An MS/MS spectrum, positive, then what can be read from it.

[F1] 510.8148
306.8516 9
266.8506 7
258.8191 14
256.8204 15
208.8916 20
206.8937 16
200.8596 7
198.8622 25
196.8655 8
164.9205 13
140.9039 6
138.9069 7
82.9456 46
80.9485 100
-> Likely inorganic or metal-containing ion. RT 35 s.

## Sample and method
Source given for the study: environmental samples
Instrument: Q Exactive
Preparation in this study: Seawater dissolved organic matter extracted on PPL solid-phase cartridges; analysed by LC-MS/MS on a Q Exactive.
Sample: extract: PPL solid phase extraction; material: seawater dissolved organic matter (PPL extract); setting: coastal survey (SMART)
Title: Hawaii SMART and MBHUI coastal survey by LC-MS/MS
